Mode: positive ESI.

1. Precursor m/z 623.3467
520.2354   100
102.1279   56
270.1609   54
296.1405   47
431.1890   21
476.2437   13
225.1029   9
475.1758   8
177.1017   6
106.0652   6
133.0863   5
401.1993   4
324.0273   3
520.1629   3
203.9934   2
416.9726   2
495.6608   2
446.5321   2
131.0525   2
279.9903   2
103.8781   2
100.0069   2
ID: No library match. Formula: undetermined. Low-mass fragments fit 133.0863 C6H13O3+, 106.0652 C7H8N+, 102.1279 C6H16N+. Retention 2.5 min.

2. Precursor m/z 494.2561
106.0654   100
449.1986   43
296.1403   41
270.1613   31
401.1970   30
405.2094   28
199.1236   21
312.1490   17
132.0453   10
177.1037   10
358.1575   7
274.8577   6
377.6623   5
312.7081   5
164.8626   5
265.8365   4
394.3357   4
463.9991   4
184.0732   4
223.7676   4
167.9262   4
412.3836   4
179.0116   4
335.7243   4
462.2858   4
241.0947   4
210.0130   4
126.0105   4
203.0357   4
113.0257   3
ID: Tentative composition C30H32N5O2+. Confidence 0.51. Retention 2.7 min.
Peaks: 106.0654: C7H8N+; 132.0453: C8H6NO+; 199.1236: C13H15N2+; 270.1613: C16H20N3O+; 296.1403: C17H18N3O2+ (C13H14N2 lost); 401.1970: C24H25N4O2+ (C6H7N lost); 449.1986: C28H25N4O2+ (C2H7N lost)

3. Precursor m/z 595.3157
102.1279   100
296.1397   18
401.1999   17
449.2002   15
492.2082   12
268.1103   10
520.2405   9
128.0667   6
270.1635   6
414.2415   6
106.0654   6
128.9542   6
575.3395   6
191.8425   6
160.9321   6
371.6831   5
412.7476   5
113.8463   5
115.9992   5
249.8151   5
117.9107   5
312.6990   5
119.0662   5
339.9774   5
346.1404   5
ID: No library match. Formula: undetermined. Low-mass fragments fit 106.0654 C7H8N+, 102.1279 C6H16N+. Retention 2.9 min.

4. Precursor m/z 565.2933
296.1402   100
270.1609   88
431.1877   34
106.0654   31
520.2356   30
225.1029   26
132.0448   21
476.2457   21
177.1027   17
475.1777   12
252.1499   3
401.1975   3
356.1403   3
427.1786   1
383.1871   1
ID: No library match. Formula: undetermined. Neutral losses: C2H7N to 520.2356. Low-mass fragments fit 106.0654 C7H8N+. Retention 3.0 min.

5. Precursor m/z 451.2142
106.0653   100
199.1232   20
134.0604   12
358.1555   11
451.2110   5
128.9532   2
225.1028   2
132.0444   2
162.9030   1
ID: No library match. Tentative formulas, best first: C28H27N4O2+ 0.20. Low-mass fragments fit 106.0653 C7H8N+. Retention 3.1 min.

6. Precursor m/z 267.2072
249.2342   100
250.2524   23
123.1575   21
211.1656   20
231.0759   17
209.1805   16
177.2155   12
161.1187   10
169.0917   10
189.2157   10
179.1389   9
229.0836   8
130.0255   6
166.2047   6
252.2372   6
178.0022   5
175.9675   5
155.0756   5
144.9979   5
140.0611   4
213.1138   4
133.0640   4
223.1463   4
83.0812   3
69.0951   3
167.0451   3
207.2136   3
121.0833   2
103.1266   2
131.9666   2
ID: Tentative composition C15H27N2O2+. Some main peaks are unassigned, so the spectrum may be mixed. Retention 3.2 min.

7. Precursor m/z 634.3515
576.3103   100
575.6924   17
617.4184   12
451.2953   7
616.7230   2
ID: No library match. Tentative formulas, best first: C34H53NO8P+ 0.09. Retention 4.0 min.

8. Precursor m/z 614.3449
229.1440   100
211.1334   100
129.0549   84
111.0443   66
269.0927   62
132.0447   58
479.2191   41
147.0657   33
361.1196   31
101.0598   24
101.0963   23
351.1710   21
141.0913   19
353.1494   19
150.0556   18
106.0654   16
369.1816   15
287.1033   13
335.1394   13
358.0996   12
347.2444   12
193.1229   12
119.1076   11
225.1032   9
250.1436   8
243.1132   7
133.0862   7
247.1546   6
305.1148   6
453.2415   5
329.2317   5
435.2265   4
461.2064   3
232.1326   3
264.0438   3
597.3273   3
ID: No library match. Tentative formulas, best first: C33H48N3O8+ 0.33. Low-mass fragments fit 147.0657 C6H11O4+, 141.0913 C8H13O2+, 133.0862 C6H13O3+, 129.0549 C6H9O3+, 111.0443 C6H7O2+, 106.0654 C7H8N+, 101.0963 C6H13O+, 101.0598 C5H9O2+. Retention 5.3 min.

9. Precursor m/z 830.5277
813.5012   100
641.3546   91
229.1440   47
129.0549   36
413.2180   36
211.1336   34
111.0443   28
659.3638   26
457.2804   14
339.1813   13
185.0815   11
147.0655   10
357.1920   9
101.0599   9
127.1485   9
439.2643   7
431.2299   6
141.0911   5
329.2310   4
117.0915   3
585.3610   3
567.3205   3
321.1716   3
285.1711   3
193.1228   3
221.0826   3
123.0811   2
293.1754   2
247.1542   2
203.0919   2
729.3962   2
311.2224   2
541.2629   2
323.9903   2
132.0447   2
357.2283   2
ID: Tentative composition C43H76NO14+. Confidence 0.57. Retention 8.0 min.
Peaks: 101.0599: C5H9O2+; 111.0443: C6H7O2+; 127.1485: C9H19+; 129.0549: C6H9O3+; 141.0911: C8H13O2+; 147.0655: C6H11O4+; 185.0815: C9H13O4+; 211.1336: C12H19O3+; 229.1440: C12H21O4+; 339.1813: C18H27O6+; 357.1920: C18H29O7+; 413.2180: C21H33O8+; 431.2299: C21H35O9+; 439.2643: C31H35O2+; 457.2804: C24H41O8+; 641.3546: C33H53O12+ (C10H23NO2 lost); 659.3638: C33H55O13+ (C10H21NO lost); 813.5012: C43H73O14+ (NH3 lost)

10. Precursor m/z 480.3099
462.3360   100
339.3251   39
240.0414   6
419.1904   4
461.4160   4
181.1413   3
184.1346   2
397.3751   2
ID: Composition C23H47NO7P+; not identified further. This scan alone may not settle the call. Some main peaks are unassigned, so the spectrum may be mixed. Retention 8.2 min.

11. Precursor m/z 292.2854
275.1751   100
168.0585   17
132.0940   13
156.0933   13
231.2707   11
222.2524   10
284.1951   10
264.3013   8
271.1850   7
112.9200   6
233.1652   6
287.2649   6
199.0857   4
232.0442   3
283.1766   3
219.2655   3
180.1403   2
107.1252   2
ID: Tentative composition C16H38NO3+. This ion alone may not settle the call. Some main peaks are unassigned, so the spectrum may be mixed. Retention 8.3 min.

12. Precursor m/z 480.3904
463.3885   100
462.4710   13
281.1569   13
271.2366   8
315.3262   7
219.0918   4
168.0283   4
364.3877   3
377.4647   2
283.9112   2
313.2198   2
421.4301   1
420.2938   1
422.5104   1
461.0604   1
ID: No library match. Tentative formulas, best first: C25H54NO7+ 0.23. Retention 8.9 min.

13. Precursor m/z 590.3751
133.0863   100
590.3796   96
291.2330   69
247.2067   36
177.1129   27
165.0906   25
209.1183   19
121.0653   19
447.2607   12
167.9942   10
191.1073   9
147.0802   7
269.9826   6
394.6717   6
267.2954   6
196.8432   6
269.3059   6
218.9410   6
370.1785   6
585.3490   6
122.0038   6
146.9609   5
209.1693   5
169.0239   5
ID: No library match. Formula: undetermined. Low-mass fragments fit 133.0863 C6H13O3+, 121.0653 C8H9O+. Commonly read as 133.0863 (polyethylene glycol unit), though other structures fit. Retention 9.7 min.

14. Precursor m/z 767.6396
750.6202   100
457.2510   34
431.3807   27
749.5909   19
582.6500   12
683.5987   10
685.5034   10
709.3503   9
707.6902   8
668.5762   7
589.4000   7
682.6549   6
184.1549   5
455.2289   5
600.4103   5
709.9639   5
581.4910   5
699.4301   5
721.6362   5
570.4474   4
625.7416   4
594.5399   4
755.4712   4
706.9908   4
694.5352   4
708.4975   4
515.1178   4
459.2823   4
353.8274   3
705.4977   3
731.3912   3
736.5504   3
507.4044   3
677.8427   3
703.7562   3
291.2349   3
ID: Tentative composition C44H88NaO8+. This ion alone may not settle the call. Retention 12.8 min.

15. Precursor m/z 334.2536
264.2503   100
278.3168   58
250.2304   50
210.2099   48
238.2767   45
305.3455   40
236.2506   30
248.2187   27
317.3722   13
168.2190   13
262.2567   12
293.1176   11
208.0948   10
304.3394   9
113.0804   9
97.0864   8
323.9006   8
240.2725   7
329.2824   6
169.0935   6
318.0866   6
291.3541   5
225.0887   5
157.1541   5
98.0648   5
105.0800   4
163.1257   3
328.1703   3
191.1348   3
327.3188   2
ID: Composition C24H32N+; not identified further. This scan alone may not settle the call. Some main peaks are unassigned, so the spectrum may be mixed. Retention 13.2 min.

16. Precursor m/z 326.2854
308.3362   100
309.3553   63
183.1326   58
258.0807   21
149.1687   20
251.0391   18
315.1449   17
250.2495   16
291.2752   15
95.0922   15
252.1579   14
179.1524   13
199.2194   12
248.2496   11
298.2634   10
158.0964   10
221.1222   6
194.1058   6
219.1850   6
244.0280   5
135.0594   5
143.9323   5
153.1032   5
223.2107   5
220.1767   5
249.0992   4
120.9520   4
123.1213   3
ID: Tentative composition C23H36N+. This scan alone may not settle the call. Some main peaks are unassigned, so the spectrum may be mixed. Retention 14.0 min.

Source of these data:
Source: Homo sapiens
Mass spectrometer: LTQ Orbitrap Velos
Sample metadata: strain: HEK293T; treatment: viral protein orf9b plasmid; material: cells; time: 48 h
Title: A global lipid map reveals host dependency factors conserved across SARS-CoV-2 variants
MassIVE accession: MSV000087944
